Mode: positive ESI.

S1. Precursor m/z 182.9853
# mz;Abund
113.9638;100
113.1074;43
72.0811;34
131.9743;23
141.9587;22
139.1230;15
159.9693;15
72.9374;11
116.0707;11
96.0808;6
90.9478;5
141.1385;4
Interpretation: Reads as inorganic or metal-containing ion. (p = 0.80). tR 4.4 min.

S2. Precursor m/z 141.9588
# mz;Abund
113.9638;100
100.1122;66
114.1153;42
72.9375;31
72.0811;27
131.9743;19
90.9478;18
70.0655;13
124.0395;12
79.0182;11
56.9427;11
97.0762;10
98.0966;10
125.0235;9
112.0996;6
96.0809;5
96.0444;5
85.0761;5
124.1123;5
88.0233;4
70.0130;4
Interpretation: Reads as inorganic or metal-containing ion. This scan alone may not settle the call. (p = 0.78). tR 4.4 min.

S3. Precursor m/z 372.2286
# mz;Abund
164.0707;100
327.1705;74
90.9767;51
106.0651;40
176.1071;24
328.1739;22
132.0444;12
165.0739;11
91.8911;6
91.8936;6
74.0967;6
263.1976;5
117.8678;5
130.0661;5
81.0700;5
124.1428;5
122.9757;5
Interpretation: Losses from the precursor: C2H7N to 327.1705. Fragments with one fitting formula: 106.0651 C7H8N+, 74.0967 C4H12N+. tR 4.2 min.

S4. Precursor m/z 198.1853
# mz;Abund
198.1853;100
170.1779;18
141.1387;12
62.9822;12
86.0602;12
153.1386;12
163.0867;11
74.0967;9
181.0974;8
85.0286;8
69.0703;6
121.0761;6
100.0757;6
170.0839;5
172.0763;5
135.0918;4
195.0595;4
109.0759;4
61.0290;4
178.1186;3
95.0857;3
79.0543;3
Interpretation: Ion C12H24NO+, likely [M+H]+ of C12H23NO; structure open. tR 4.6 min.

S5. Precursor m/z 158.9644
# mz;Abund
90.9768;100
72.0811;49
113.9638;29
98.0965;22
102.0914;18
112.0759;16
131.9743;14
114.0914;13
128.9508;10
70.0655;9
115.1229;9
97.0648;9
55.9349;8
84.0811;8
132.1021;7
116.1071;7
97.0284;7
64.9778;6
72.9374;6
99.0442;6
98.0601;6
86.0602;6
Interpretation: Reads as inorganic or metal-containing ion. This scan alone may not settle the call. (p = 0.78). tR 4.2 min.

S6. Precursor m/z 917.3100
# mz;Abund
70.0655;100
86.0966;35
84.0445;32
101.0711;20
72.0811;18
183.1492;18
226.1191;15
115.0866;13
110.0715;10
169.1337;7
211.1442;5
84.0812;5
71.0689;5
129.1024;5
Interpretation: Fragments with one fitting formula: 101.0711 C4H9N2O+, 86.0966 C5H12N+, 84.0445 C4H6NO+, 72.0811 C4H10N+, 70.0655 C4H8N+. tR 4.5 min.

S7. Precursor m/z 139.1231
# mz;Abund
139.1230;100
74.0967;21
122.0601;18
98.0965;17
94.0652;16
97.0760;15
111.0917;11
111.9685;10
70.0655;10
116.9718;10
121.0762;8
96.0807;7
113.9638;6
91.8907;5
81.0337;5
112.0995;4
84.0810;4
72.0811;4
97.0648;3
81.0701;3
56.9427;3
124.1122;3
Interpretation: Losses from the precursor: C2H4 to 111.0917, C3H6 to 97.0760, C2H7N to 94.0652. Ion formula probably C8H15N2+. (p = 0.85). tR 4.3 min.

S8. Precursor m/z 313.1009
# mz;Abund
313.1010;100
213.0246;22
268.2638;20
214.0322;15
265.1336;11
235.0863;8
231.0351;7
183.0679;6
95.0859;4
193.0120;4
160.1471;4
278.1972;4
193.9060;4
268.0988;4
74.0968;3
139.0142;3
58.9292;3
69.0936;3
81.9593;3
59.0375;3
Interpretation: Fragments with one fitting formula: 95.0859 C7H11+, 74.0968 C4H12N+. tR 4.5 min.

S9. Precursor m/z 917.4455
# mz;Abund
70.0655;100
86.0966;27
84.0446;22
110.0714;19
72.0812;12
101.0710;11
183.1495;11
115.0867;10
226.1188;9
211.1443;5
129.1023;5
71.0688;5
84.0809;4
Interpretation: Fragments with one fitting formula: 110.0714 C5H8N3+, 86.0966 C5H12N+, 84.0446 C4H6NO+, 72.0812 C4H10N+, 70.0655 C4H8N+. tR 4.6 min.

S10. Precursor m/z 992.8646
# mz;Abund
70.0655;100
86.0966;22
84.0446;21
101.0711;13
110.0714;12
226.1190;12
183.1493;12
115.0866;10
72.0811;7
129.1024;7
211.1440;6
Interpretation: Ion formula probably C64H114NO6+. Likely class: Glycerolipids. (p = 0.84). tR 4.2 min.

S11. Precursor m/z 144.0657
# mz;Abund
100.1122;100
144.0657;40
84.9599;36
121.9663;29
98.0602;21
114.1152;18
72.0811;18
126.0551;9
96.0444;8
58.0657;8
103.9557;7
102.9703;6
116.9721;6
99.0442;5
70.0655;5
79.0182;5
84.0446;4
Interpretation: Losses from the precursor: CH2O2 to 98.0602. Composition C6H10NO3+; not identified further. Another ion of the same compound would help confirm this. Some main peaks are unassigned, so the spectrum may be mixed. tR 4.5 min.

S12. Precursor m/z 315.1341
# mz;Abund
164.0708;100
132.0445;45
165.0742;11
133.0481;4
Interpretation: Likely COC(=O)Nc1ccc(Cc2ccc(NC(=O)OC)cc2)cc1 (C17H18N2O4, [M+H]+). (p = 0.74). tR 4.2 min.
Possible structures for C17H18N2O4 [M+H]+ (probability): COC(=O)Nc1ccc(Cc2ccc(NC(=O)OC)cc2)cc1, p=74%; none of these, p=26%

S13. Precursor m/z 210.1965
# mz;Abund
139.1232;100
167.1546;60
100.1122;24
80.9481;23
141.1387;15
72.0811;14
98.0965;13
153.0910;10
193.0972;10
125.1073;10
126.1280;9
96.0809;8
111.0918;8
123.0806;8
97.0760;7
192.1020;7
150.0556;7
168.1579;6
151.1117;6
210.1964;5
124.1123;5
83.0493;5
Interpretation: Ion formula probably C12H24N3+. (p = 0.89). tR 4.6 min.

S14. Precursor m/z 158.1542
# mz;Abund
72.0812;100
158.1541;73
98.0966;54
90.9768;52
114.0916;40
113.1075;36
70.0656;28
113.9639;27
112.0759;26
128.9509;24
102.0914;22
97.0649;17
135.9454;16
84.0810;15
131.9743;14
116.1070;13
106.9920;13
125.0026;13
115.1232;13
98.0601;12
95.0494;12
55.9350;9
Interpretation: Losses from the precursor: C3H6 to 116.1070, C4H8 to 102.0914. Ion C9H20NO+, likely [M+H]+ of C9H19NO; structure open. tR 4.4 min.

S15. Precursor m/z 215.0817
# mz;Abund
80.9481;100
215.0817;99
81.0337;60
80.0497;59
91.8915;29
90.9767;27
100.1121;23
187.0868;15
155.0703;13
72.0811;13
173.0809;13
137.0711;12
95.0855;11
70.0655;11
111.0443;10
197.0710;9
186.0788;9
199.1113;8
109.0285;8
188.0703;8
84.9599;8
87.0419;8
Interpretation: Losses from the precursor: CO to 187.0868. Ion formula probably C12H11N2O2+. Another ion of the same compound would help confirm this. tR 4.6 min.

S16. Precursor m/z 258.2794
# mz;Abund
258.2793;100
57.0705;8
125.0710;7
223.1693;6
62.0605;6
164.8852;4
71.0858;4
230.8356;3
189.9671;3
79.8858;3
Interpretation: Ion formula probably C16H36NO+. tR 4.5 min.

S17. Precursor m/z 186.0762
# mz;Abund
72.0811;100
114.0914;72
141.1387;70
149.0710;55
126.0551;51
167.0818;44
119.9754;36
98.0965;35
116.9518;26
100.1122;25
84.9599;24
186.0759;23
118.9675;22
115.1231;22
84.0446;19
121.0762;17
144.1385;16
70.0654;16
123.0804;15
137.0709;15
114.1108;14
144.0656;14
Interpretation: Losses from the precursor: C2H2O to 144.0656, C2H4O2 to 126.0551. Ion formula probably C8H12NO4+. Some main peaks are unassigned, so the spectrum may be mixed. tR 4.2 min.

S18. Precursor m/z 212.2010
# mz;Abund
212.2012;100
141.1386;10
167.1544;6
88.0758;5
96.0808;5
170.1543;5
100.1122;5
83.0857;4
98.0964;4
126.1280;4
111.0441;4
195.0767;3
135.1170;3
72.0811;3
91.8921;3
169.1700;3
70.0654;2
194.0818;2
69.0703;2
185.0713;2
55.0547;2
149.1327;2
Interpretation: Losses from the precursor: C3H6 to 170.1543. Ion formula probably C13H26NO+. (p = 0.90). tR 4.4 min.

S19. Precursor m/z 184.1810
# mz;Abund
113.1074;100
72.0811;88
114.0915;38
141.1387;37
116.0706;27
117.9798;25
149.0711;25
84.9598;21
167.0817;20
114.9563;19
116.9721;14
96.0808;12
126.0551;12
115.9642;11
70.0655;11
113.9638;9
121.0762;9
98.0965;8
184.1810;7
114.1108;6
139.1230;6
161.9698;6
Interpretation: Ion formula probably C10H22N3+. (p = 0.56). tR 4.4 min.
Possible structures for C10H23N3O [M+H-H2O]+ (probability): N-[4-(4-aminobutylamino)butyl]acetamide, CC(=O)NCCCCNCCCCN, p=10%; none of these, p=90%

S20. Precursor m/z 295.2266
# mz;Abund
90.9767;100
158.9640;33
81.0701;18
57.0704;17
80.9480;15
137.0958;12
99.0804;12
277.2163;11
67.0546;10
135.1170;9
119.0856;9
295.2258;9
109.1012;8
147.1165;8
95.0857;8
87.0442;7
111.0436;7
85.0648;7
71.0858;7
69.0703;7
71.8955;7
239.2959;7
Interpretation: Losses from the precursor: H2O to 277.2163. Ion formula probably C18H31O3+. Some main peaks are unassigned, so the spectrum may be mixed. tR 4.4 min.

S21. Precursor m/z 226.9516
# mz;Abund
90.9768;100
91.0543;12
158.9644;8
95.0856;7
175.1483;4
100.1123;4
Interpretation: Probably not a sample metabolite as such: salt cluster ion, C3H3O6Na4+. (p = 0.97). tR 4.3 min.

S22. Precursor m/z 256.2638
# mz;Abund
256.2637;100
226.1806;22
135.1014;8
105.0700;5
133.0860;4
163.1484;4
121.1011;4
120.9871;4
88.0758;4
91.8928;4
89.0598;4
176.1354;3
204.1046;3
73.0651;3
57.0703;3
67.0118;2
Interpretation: Composition C16H34NO+; not identified further. This scan alone may not settle the call. tR 4.3 min.

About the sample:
Sample origin: Homo sapiens
MS platform: Q Exactive
Run details: material: human milk
Repository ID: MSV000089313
